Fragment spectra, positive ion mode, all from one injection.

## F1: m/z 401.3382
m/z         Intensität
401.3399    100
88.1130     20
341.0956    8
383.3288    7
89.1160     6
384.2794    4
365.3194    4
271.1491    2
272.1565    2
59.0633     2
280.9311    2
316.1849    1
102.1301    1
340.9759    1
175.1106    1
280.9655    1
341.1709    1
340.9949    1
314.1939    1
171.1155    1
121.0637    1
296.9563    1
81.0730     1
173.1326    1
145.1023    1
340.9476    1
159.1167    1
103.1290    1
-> Precursor loses H2O to 383.3288. Fragments with one fitting formula: 88.1130 C5H14N+. No confident formula. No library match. Observed at 922 s.

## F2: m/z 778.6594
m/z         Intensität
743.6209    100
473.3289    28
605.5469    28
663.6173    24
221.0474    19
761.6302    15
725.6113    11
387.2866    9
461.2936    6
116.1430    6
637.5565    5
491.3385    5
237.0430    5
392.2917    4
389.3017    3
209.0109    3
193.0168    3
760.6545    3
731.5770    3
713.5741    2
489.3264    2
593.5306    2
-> Precursor loses NH3 to 761.6302, H2O + NH3 to 743.6209. Fragments with one fitting formula: 116.1430 C7H18N+. No confident formula. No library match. Observed at 948 s.

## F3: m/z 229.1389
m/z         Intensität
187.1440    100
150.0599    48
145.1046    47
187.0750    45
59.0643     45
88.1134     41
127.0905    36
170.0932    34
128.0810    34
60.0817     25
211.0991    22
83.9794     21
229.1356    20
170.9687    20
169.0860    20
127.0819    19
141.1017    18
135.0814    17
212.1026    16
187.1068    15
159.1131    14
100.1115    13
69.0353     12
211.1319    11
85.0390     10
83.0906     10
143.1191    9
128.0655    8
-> Fragments with one fitting formula: 128.0810 C5H10N3O+, 60.0817 C3H10N+. No confident formula. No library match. Observed at 1076 s.

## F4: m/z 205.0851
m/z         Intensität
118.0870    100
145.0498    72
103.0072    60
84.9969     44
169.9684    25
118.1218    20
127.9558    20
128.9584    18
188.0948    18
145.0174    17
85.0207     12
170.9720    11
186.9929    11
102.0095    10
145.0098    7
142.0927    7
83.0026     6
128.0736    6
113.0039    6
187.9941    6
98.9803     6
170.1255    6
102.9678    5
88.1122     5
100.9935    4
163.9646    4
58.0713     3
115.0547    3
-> Fragments with one fitting formula: 88.1122 C5H14N+. No confident formula. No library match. Observed at 1079 s.

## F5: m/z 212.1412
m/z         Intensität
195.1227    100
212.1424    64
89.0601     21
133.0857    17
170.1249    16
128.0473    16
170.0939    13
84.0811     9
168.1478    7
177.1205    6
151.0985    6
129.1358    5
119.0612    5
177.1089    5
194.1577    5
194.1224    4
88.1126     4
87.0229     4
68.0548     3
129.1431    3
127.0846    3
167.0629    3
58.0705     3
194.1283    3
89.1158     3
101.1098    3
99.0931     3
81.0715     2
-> Precursor loses C3H6 to 170.0939. Fragments with one fitting formula: 89.0601 C4H9O2+, 84.0811 C5H10N+. Commonly read as 89.0601 (polyethylene glycol unit), though other structures fit. No confident formula. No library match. Observed at 1089 s.

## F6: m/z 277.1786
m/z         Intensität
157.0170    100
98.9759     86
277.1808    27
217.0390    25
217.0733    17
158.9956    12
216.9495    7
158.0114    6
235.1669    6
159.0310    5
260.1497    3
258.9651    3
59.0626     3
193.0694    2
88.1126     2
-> Likely calcium adduct ion: CaC11H29N2O3+. Estimated probability 0.70. Observed at 1158 s.

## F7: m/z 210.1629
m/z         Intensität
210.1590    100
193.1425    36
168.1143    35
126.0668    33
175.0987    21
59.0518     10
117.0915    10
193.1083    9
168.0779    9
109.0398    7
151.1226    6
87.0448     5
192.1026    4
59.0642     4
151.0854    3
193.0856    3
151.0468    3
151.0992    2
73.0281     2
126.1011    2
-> No confident formula. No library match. Observed at 1185 s.

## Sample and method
Species: Mus musculus
Genotype: db/m
Health: control
Enos background: +/+
Material: sciatic nerve
Title: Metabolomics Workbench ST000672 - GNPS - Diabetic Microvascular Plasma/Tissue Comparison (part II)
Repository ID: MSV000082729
